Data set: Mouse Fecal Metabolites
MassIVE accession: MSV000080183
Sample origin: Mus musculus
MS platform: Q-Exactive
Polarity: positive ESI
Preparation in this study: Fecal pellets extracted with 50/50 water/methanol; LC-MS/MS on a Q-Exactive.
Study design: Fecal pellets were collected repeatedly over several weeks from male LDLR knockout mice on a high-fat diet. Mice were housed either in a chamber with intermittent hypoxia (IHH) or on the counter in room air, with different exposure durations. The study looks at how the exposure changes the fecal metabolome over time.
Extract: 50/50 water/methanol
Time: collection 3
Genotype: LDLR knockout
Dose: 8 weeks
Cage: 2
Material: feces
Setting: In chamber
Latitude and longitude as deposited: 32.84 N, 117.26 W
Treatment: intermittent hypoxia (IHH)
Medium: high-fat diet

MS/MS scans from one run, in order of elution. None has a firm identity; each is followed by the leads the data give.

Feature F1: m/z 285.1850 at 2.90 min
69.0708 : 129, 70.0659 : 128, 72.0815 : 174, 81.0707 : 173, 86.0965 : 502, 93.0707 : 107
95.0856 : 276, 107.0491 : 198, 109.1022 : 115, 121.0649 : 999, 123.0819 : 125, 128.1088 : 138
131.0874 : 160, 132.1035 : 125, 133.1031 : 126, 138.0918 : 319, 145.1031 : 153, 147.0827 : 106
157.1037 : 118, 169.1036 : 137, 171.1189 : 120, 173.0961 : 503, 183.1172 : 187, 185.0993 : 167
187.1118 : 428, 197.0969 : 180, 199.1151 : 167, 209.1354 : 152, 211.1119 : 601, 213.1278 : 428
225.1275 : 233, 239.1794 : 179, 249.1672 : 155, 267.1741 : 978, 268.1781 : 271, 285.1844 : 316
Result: Mass differences fit H2O to 267.1741, CH2O2 to 239.1794. Fragments with one fitting formula: 121.0649 C8H9O+, 95.0856 C7H11+, 93.0707 C7H9+, 86.0965 C5H12N+, 81.0707 C6H9+, 72.0815 C4H10N+, 70.0659 C4H8N+, 69.0708 C5H9+. Possible markers: 86.0965 (leucine or isoleucine immonium).

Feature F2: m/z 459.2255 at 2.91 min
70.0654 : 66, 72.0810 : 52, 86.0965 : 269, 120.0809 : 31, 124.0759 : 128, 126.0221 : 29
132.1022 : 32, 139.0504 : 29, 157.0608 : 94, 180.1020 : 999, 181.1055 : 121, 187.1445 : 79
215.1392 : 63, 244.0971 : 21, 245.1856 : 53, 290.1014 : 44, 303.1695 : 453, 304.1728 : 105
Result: Fragments with one fitting formula: 157.0608 C6H9N2O3+, 124.0759 C7H10NO+, 86.0965 C5H12N+, 72.0810 C4H10N+, 70.0654 C4H8N+. Possible markers: 86.0965 (leucine or isoleucine immonium).

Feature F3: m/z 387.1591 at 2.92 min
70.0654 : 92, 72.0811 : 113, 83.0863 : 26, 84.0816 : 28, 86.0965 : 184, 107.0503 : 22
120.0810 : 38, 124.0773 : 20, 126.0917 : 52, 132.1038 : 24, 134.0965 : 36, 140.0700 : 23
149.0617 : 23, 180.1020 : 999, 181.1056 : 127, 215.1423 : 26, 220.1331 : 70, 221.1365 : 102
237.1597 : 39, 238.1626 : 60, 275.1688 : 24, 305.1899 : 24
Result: Fragments with one fitting formula: 126.0917 C7H12NO+, 86.0965 C5H12N+, 72.0811 C4H10N+, 70.0654 C4H8N+. Possible markers: 86.0965 (leucine or isoleucine immonium). Formula candidates: C17H27N2O6S+ (91% of fragment height).

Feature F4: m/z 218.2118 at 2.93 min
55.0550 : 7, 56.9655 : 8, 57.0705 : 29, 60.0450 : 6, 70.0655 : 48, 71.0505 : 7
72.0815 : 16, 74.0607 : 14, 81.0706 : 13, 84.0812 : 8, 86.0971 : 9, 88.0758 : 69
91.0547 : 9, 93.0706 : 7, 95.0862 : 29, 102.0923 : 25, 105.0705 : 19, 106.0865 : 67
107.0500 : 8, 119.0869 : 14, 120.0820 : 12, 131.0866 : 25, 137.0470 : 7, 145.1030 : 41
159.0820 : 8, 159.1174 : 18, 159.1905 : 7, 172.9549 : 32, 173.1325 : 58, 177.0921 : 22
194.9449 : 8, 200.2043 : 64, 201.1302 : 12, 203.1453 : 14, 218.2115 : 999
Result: Ion C12H28NO2+, likely [M+H]+ of C12H27NO2; structure open.

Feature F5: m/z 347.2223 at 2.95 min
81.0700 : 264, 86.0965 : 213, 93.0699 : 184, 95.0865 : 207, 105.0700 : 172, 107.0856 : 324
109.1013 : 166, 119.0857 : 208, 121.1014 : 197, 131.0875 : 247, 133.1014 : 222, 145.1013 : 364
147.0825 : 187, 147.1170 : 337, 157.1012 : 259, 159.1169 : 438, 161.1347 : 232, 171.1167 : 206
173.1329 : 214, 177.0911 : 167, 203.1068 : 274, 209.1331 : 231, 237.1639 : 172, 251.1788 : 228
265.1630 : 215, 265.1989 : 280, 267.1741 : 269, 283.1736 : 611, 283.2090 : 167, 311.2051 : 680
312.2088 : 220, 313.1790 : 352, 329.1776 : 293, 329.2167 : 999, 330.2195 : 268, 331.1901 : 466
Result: Fragments with one fitting formula: 173.1329 C13H17+, 171.1167 C13H15+, 159.1169 C12H15+, 157.1012 C12H13+, 147.1170 C11H15+, 145.1013 C11H13+, 133.1014 C10H13+, 121.1014 C9H13+, 119.0857 C9H11+, 109.1013 C8H13+, 107.0856 C8H11+, 105.0700 C8H9+, 93.0699 C7H9+, 86.0965 C5H12N+, 81.0700 C6H9+. Possible markers: 86.0965 (leucine or isoleucine immonium).

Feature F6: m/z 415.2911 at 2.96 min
70.0654 : 81 [C4H8N+], 72.0811 : 58 [C4H10N+], 86.0965 : 999 [C5H12N+], 87.0997 : 55, 120.0810 : 37, 130.0653 : 25
132.1021 : 32, 143.1181 : 231 [C7H15N2O+], 159.0918 : 67 [C10H11N2+], 170.0604 : 31, 171.1129 : 138 [C8H15N2O2+], 199.1808 : 28
239.1755 : 35, 245.1858 : 160 [C12H25N2O3+], 246.1886 : 26, 255.1483 : 23, 272.1755 : 51, 284.1961 : 58 [C14H26N3O3+]
300.1692 : 20
Result: Tentatively CC(C)CC(NC(=O)C(CC(C)C)NC(=O)C(NC(=O)C(C)N)C(C)C)C(=O)O or a related isomer (C20H38N4O5, [M+H]+). (p = 0.51)

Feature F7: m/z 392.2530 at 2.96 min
57.0704 : 47 [C4H9+], 70.0654 : 49 [C4H8N+], 71.0858 : 66 [C5H11+], 72.0812 : 25, 84.0446 : 21, 86.0965 : 892 [C5H12N+]
87.0998 : 53, 120.0810 : 999 [C8H10N+], 121.0844 : 88, 124.0758 : 24, 132.1022 : 53 [C6H14NO2+], 136.0763 : 20
149.0235 : 407 [C8H5O3+], 150.0267 : 67, 166.0866 : 22, 167.0338 : 42 [C8H7O4+], 199.1808 : 53 [C11H23N2O+], 233.1649 : 627 [C14H21N2O+]
234.1682 : 124, 245.1858 : 32, 261.1595 : 168 [C15H21N2O2+], 262.1624 : 46, 279.1696 : 41 [C15H23N2O3+], 347.6665 : 24
348.1604 : 29, 383.1841 : 26
Result: Tentatively Leu-Phe-Ile, CCC(C)C(NC(=O)C(Cc1ccccc1)NC(=O)C(N)CC(C)C)C(=O)O or a related isomer (C21H33N3O4, [M+H]+). (p = 0.53).
Structure candidates for C21H33N3O4 [M+H]+, most likely first: Ile-Phe-Ile, CCC(C)C(N)C(=O)NC(Cc1ccccc1)C(=O)NC(C(=O)O)C(C)CC 9%; Leu-Phe-Ile, CCC(C)C(NC(=O)C(Cc1ccccc1)NC(=O)C(N)CC(C)C)C(=O)O 7%; Leu-Phe-Leu, CC(C)CC(N)C(=O)NC(Cc1ccccc1)C(=O)NC(CC(C)C)C(=O)O 5%; Ile-Phe-Leu, CCC(C)C(N)C(=O)NC(Cc1ccccc1)C(=O)NC(CC(C)C)C(=O)O 3%; something else 76%

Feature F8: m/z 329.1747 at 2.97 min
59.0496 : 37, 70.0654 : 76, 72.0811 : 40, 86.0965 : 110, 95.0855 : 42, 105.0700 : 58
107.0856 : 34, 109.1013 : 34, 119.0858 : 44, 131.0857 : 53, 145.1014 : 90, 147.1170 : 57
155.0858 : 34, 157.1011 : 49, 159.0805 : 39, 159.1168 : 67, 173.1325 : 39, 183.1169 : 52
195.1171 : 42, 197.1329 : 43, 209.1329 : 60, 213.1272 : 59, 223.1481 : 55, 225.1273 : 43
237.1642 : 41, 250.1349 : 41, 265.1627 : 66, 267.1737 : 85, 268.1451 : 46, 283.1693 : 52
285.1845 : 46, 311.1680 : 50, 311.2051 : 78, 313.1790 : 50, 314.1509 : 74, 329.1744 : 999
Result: Mass differences fit CO2 to 285.1845, CH2O2 to 283.1693, C5H8O4 to 197.1329, C6H10O4 to 183.1169. Fragments with one fitting formula: 173.1325 C13H17+, 159.1168 C12H15+, 157.1011 C12H13+, 155.0858 C12H11+, 147.1170 C11H15+, 145.1014 C11H13+, 131.0857 C10H11+, 119.0858 C9H11+, 109.1013 C8H13+, 107.0856 C8H11+, 105.0700 C8H9+, 95.0855 C7H11+, 86.0965 C5H12N+, 72.0811 C4H10N+, 70.0654 C4H8N+, 59.0496 C3H7O+. Possible markers: 86.0965 (leucine or isoleucine immonium), 70.0654 (proline immonium).

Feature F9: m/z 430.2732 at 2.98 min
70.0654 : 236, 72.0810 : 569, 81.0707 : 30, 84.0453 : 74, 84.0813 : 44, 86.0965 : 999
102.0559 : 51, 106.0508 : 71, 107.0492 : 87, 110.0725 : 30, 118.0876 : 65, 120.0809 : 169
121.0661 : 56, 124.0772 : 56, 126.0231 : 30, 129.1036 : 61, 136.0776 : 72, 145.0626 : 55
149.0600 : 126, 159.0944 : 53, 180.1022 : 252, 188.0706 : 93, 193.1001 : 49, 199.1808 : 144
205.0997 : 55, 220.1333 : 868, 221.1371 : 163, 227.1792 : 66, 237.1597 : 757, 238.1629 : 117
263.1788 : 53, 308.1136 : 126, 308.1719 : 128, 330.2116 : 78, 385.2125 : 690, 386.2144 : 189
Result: Fragments with one fitting formula: 120.0809 C8H10N+, 106.0508 C3H8NO3+, 102.0559 C4H8NO2+, 86.0965 C5H12N+, 84.0453 C4H6NO+, 72.0810 C4H10N+, 70.0654 C4H8N+. Possible markers: 120.0809 (phenylalanine immonium), 86.0965 (leucine or isoleucine immonium), 70.0654 (proline immonium).

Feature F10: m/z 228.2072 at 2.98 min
56.9654 : 53, 57.0706 : 68 [C4H9+], 70.0654 : 235 [C4H8N+], 72.0811 : 999 [C4H10N+], 73.0848 : 64, 81.0700 : 207 [C6H9+]
83.0864 : 91 [C6H11+], 84.0815 : 42 [C5H10N+], 85.0653 : 36, 86.0966 : 181 [C5H12N+], 91.0550 : 89 [C7H7+], 93.0706 : 32
95.0864 : 42 [C7H11+], 97.0657 : 42 [C6H9O+], 97.9920 : 33, 105.0703 : 127 [C8H9+], 107.0866 : 69 [C8H11+], 109.1024 : 37
116.0708 : 133, 119.0868 : 97, 121.1023 : 71, 123.1184 : 117, 126.0930 : 185, 133.1028 : 41
147.1170 : 521, 156.1384 : 545 [C9H18NO+ loss of C3H8N2], 157.1032 : 106, 157.1439 : 106, 165.1274 : 281, 175.1119 : 138
180.1042 : 106, 183.1499 : 478 [C10H19N2O+ loss of C2H7N], 184.1550 : 92, 186.1125 : 224, 193.1243 : 57, 194.1188 : 53
Result: Tentative composition C12H26N3O+. This spectrum alone may not be enough to confirm it. (p = 0.80)

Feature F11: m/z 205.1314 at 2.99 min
56.9656 : 116, 69.0705 : 19, 72.0814 : 20, 81.0704 : 24, 84.0450 : 29, 93.0708 : 20
95.0866 : 39, 115.9653 : 22, 116.0543 : 97, 119.0864 : 37 [C9H11+ loss of CH7N2NaO], 129.1080 : 22, 137.0620 : 93
144.0087 : 39, 145.1020 : 25, 146.0619 : 177, 147.0465 : 21, 147.0703 : 21, 147.0818 : 47
161.1339 : 29, 162.0924 : 35, 178.1205 : 803 [C9H17NNaO+ loss of HCN], 179.1265 : 88, 181.0240 : 23, 182.0246 : 29
185.9424 : 23, 188.0586 : 23, 188.0707 : 160, 189.0772 : 21, 205.1316 : 999 [precursor]
Result: The ion is C10H18N2NaO+. This scan alone may not settle the call. (p = 0.93)

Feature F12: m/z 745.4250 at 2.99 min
70.0654 : 286 [C4H8N+], 72.0816 : 39, 83.0612 : 33, 84.0444 : 80 [C4H6NO+], 86.0965 : 999 [C5H12N+], 87.1006 : 38
101.0709 : 152 [C4H9N2O+], 120.0809 : 222 [C8H10N+], 127.0868 : 123 [C6H11N2O+], 136.0760 : 52 [C8H10NO+], 155.0817 : 161 [C7H11N2O2+], 186.0898 : 79
187.1080 : 514 [C8H15N2O3+], 188.1116 : 45, 199.1839 : 38, 203.1184 : 44 [C12H15N2O+], 227.1788 : 35, 230.1290 : 169 [C13H16N3O+]
231.1127 : 278 [C13H15N2O2+], 232.1196 : 39, 233.1648 : 60 [C14H21N2O+], 244.1290 : 186 [C10H18N3O4+], 248.1392 : 266 [C13H18N3O2+], 249.1458 : 37
258.1232 : 160 [C14H16N3O2+], 259.1108 : 56, 259.1311 : 30, 261.1591 : 66 [C15H21N2O2+], 276.1336 : 252 [C14H18N3O3+], 277.1367 : 50
357.2128 : 51, 371.2070 : 69, 372.1909 : 115 [C20H26N3O4+], 389.2185 : 292, 390.2226 : 72, 502.3026 : 55
Result: Tentative composition C36H57N8O9+. (p = 0.69)

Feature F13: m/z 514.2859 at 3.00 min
70.0654 : 445 [C4H8N+], 72.0811 : 232 [C4H10N+], 81.0707 : 67 [C6H9+], 86.0965 : 707 [C5H12N+], 95.0857 : 100 [C7H11+], 110.0715 : 75
120.0809 : 172 [C8H10N+], 121.1026 : 66, 126.0221 : 999 [C2H8NO3S+], 136.0761 : 132 [C8H10NO+], 145.1018 : 81 [C11H13+], 157.1026 : 71
159.1169 : 123 [C12H15+], 161.1329 : 95 [C12H17+], 171.1152 : 75, 185.1352 : 67 [C11H21S+], 185.1652 : 76, 199.1483 : 89 [C15H19+]
208.0641 : 208 [C7H14NO4S+], 209.1356 : 69 [C13H21S+], 211.1479 : 106 [C16H19+], 213.1245 : 101, 213.1633 : 117 [C16H21+], 227.1432 : 76 [C16H19O+]
229.1561 : 101, 317.2257 : 88 [C24H29+], 319.2473 : 66, 335.2362 : 241 [C24H31O+], 336.2460 : 70, 337.2524 : 142 [C24H33O+]
353.2480 : 209 [C24H33O2+], 354.2512 : 78, 460.2506 : 116 [C26H38NO4S+ loss of 3 H2O], 462.2677 : 189, 478.2627 : 111 [C26H40NO5S+ loss of 2 H2O], 496.2836 : 67
Result: Ion C26H44NO7S+, likely [M+H]+ of C26H43NO7S; structure open. (p = 0.89).
Structure candidates for C26H43NO7S [M+H]+, most likely first: 7-oxo-taurodeoxycholate, CC(CCC(=O)NCCS(=O)(=O)O)C1CCC2C3C(=O)CC4CC(O)CCC4(C)C3CC(O)C12C 18%; CC(CCC(=O)NCCS(=O)(=O)O)C1CCC2C3C(=O)C(O)C4CC(O)CCC4(C)C3CCC12C (in silico) 4%; CC(CCC(=O)NCCS(=O)(=O)O)C1CC(O)C2=C3CCC4CC(O)CCC4(C)C3CC(O)C21C (in silico) 3%; something else 75%

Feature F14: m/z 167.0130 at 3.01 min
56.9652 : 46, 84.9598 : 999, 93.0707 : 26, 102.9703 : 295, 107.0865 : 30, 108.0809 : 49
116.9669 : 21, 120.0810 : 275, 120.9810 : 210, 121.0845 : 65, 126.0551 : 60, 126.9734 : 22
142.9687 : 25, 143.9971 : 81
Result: Reads as calcium adduct ion (CaC5H7N2O2+). This scan alone may not settle the call. (p = 0.84)

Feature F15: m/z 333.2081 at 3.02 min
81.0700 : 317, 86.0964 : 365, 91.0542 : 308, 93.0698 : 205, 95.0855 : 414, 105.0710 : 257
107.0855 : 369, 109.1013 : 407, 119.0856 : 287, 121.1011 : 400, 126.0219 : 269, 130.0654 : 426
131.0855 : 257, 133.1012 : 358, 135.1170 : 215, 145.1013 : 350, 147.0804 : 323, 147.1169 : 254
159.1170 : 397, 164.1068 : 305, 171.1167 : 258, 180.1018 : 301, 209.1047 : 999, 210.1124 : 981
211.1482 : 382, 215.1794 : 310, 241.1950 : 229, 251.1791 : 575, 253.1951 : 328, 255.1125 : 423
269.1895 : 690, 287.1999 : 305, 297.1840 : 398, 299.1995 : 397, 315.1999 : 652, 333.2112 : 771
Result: Fragments with one fitting formula: 171.1167 C13H15+, 159.1170 C12H15+, 147.1169 C11H15+, 145.1013 C11H13+, 135.1170 C10H15+, 133.1012 C10H13+, 131.0855 C10H11+, 130.0654 C9H8N+, 121.1011 C9H13+, 119.0856 C9H11+, 109.1013 C8H13+, 107.0855 C8H11+, 95.0855 C7H11+, 93.0698 C7H9+, 91.0542 C7H7+, 86.0964 C5H12N+, 81.0700 C6H9+. Possible markers: 130.0654 (indole methylene), 91.0542 (benzyl or tropylium), 86.0964 (leucine or isoleucine immonium).
